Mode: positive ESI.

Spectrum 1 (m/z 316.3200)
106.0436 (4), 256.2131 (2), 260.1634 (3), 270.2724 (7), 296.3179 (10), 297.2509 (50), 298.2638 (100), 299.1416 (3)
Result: The ion is C19H42NO2+. A better scan would help confirm this. Some main peaks are unassigned, so the spectrum may be mixed. RT 23.9 min.

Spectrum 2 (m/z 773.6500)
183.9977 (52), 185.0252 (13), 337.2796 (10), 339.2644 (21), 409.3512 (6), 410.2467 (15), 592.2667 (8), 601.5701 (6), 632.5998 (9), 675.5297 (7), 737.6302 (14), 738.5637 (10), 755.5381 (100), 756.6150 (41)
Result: The ion is C44H90N2O6P+. A better scan would help confirm this. Some main peaks are unassigned, so the spectrum may be mixed. RT 24.0 min.

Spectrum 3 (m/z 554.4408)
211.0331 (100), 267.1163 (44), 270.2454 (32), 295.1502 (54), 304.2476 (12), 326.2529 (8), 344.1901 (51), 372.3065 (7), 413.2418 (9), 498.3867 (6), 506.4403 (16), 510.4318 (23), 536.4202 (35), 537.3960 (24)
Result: Best ion formula, uncertain: C32H60NO6+. A better scan would help confirm this. RT 24.0 min.

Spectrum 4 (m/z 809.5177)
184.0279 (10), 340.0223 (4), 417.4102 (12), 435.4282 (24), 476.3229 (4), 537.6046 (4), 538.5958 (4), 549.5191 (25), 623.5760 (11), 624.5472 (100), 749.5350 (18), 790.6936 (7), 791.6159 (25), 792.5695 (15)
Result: Best ion formula, uncertain: C41H78O13P+. A better scan would help confirm this. RT 24.0 min.

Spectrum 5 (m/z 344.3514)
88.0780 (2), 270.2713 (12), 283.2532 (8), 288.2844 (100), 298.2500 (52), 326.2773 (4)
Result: The ion is C21H46NO2+. A better scan would help confirm this. Some main peaks are unassigned, so the spectrum may be mixed. RT 24.1 min.

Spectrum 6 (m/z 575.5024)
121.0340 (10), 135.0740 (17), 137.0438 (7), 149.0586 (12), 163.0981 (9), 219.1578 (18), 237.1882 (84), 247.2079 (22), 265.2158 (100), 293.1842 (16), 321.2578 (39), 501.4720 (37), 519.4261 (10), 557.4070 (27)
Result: Best ion formula, uncertain: C37H67O4+. RT 24.1 min.

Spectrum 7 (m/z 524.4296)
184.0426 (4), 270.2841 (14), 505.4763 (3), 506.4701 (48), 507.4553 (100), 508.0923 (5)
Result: Best ion formula, uncertain: C31H58NO5+. A better scan would help confirm this. Some main peaks are unassigned, so the spectrum may be mixed. RT 24.2 min.

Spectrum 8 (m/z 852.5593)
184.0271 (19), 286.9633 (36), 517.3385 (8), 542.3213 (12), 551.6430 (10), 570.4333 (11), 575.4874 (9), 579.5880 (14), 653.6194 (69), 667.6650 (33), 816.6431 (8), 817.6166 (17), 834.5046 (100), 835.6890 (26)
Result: Best ion formula, uncertain: C43H83NO13P+. A better scan would help confirm this. RT 24.2 min.

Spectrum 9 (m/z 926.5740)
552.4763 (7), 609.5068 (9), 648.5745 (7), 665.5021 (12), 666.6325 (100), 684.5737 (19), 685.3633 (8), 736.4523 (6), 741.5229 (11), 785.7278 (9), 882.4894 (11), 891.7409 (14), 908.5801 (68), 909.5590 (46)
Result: Tentatively the lipid PI 40:7 (C49H81O13P, [M+NH4]+). A better scan would help confirm this. RT 24.3 min.
Annotated peaks: 609.5068: C37H69O6+; 665.5021: C42H67NO5+•; 666.6325: C46H82O2+•; 736.4523: C40H67NO9P+ loss of C9H18O4; 741.5229: C45H74O6P+ loss of C4H11NO7

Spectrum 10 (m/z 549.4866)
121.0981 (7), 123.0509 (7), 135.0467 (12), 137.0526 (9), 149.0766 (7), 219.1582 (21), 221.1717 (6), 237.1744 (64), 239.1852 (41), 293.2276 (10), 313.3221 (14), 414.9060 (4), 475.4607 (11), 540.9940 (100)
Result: The ion is C35H65O4+. A better scan would help confirm this. Some main peaks are unassigned, so the spectrum may be mixed. RT 24.3 min.

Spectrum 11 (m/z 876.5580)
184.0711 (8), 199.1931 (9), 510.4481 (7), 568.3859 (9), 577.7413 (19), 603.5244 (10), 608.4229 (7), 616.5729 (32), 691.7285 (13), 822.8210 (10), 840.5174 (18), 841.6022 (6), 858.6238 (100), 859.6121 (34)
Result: Best ion formula, uncertain: C45H83NO13P+. This ion alone may not settle the call. Some main peaks are unassigned, so the spectrum may be mixed. RT 24.3 min.

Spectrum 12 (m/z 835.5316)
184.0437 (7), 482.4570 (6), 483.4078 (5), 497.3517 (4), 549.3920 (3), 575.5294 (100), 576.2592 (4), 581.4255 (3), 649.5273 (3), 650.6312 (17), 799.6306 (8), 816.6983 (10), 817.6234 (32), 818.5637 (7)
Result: Best ion formula, uncertain: C43H80O13P+. A better scan would help confirm this. RT 24.3 min.

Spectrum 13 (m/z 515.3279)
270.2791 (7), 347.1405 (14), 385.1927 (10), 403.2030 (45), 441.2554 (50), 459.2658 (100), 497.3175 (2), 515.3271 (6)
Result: Best ion formula, uncertain: C31H48O4P+. RT 24.4 min.
Annotated peaks: 347.1405: C19H24O4P+ loss of C12H24; 385.1927: C23H30O3P+ loss of C8H18O; 403.2030: C23H32O4P+ loss of C8H16; 441.2554: C27H38O3P+ loss of C4H10O; 459.2658: C27H40O4P+ loss of C4H8; 515.3271: precursor

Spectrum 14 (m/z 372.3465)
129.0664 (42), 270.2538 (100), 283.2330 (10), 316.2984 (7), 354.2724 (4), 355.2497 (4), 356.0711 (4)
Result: Best ion formula, uncertain: C22H46NO3+. A better scan would help confirm this. RT 24.6 min.

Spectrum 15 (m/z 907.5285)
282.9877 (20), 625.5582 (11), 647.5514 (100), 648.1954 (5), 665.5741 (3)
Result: C47H81NaO13P+; most likely C47H81O13P as [M+Na]+. No structure assigned. A better scan would help confirm this. RT 24.7 min.

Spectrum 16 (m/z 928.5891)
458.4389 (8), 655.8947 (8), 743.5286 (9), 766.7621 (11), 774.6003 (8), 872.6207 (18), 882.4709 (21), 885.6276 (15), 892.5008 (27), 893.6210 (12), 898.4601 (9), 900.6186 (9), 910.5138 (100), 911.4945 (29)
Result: Best ion formula, uncertain: C49H87NO13P+. Some main peaks are unassigned, so the spectrum may be mixed. RT 24.7 min.

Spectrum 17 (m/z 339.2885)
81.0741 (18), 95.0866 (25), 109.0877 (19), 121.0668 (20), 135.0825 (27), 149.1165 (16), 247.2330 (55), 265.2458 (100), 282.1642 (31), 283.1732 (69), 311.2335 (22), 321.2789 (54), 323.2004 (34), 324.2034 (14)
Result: Best ion formula, uncertain: C21H39O3+. Some main peaks are unassigned, so the spectrum may be mixed. RT 24.8 min.

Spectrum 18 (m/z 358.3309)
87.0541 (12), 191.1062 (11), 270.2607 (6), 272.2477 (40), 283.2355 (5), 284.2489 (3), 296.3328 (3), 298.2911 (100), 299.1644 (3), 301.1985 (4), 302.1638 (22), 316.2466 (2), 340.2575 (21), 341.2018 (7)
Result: Best ion formula, uncertain: C21H44NO3+. Some main peaks are unassigned, so the spectrum may be mixed. RT 24.8 min.

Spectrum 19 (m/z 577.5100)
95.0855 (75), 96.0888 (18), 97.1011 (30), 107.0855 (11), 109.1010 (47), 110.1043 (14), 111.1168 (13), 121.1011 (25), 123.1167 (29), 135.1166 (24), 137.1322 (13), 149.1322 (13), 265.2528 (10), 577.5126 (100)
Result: By mass alone: 149.1322 C11H17+, 137.1322 C10H17+, 135.1166 C10H15+, 123.1167 C9H15+, 121.1011 C9H13+, 111.1168 C8H15+, 109.1010 C8H13+, 107.0855 C8H11+, 97.1011 C7H13+, 95.0855 C7H11+. RT 24.8 min.

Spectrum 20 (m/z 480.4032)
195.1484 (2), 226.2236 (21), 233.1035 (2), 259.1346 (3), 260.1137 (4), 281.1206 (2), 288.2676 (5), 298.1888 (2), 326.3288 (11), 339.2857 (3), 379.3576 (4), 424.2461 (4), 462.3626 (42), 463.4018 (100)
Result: Best ion formula, uncertain: C29H54NO4+. A better scan would help confirm this. RT 24.9 min.
Annotated peaks: 288.2676: C20H34N+ loss of C9H20O4; 379.3576: C25H47O2+ loss of C4H7NO2; 463.4018: C29H53NO3+•

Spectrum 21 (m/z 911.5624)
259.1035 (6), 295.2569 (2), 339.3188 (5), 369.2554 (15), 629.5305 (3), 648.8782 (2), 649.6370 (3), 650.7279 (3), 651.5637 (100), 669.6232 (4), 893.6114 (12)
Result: Likely the lipid PI 40:6 (C49H83O13P, [M+H]+). A better scan would help confirm this. RT 24.9 min.
Annotated peaks: 369.2554: C21H38O3P+

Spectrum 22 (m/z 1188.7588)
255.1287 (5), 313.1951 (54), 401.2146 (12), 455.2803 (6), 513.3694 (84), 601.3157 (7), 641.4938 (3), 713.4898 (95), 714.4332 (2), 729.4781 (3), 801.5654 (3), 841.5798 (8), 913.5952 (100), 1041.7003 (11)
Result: Best ion formula, uncertain: C63H106N5O16+. A better scan would help confirm this. RT 24.9 min.
Annotated peaks: 255.1287: C7H19N4O6+; 313.1951: C24H25+; 513.3694: C31H49N2O4+

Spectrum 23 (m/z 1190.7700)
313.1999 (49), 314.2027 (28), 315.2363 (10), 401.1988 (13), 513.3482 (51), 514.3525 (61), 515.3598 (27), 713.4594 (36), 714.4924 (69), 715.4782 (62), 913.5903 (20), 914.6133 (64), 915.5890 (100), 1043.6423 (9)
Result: Best ion formula, uncertain: C63H106N5O16+. What was isolated is the M+2 isotope of that ion. RT 25.0 min.

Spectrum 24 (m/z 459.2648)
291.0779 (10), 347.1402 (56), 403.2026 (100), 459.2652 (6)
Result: Best ion formula, uncertain: C27H40O4P+. RT 25.1 min.
Annotated peaks: 291.0779: C15H16O4P+ loss of C12H24; 347.1402: C19H24O4P+ loss of C8H16; 403.2026: C23H32O4P+ loss of C4H8; 459.2652: precursor

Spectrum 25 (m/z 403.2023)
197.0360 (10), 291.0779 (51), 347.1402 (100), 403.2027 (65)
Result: Best ion formula, uncertain: C23H32O4P+. RT 25.1 min.
Annotated peaks: 197.0360: C9H10O3P+; 291.0779: C15H16O4P+ loss of C8H16; 347.1402: C19H24O4P+ loss of C4H8; 403.2027: precursor
Possible structures for C23H31O4P [M+H]+ (probability): Cc1cc2c(c(C(C)(C)C)c1)OP(=O)(O)Oc1c(cc(C)cc1C(C)(C)C)C2: 31%; something else: 69%

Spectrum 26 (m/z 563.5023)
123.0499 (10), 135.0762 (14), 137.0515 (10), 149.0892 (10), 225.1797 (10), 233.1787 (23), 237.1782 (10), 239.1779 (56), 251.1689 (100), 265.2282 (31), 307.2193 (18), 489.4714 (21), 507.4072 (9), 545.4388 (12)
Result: The ion is C36H67O4+. A better scan would help confirm this. RT 25.1 min.

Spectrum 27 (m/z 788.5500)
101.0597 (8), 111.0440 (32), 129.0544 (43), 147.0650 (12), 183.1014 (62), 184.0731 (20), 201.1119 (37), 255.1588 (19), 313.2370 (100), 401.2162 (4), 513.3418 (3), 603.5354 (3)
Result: C42H78NO12+; most likely C42H74O12 as [M+NH4]+. No structure assigned. RT 25.1 min.
Annotated peaks: 101.0597: C5H9O2+; 111.0440: C6H7O2+; 129.0544: C6H9O3+; 147.0650: C6H11O4+; 183.1014: C10H15O3+; 184.0731: C9H12O4+•; 201.1119: C10H17O4+; 255.1588: C14H23O4+; 313.2370: C18H33O4+

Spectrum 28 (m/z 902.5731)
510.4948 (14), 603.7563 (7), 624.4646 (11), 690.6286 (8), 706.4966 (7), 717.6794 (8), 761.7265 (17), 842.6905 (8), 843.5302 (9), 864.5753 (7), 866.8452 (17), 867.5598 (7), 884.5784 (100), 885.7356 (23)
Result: Best ion formula, uncertain: C47H85NO13P+. This ion alone may not settle the call. Some main peaks are unassigned, so the spectrum may be mixed. RT 25.2 min.

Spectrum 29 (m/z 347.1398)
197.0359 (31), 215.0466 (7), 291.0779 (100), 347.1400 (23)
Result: Neutral losses: C4H8 to 291.0779. Formula candidates: C19H24O4P+ (score 0.82, explains 100%); C20H24ClO3+ (score 0.10, explains 100%). If right, neutral C19H23O4P, [M+H]+. Under C19H24O4P+: assigned ions: 291.0779 C15H16O4P+, 215.0466 C9H12O4P+, 197.0359 C9H10O3P+. RT 25.3 min.

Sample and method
Species: Homo sapiens
Instrument: LTQ Orbitrap Velos
Preparation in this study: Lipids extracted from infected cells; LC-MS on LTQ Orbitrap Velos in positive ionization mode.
Time: 72 h post-infection
Material: cells
Strain: 2B4
Treatment: icSARS-CoV infection
Method: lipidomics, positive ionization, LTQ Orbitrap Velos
Dose: MOI 5
Title: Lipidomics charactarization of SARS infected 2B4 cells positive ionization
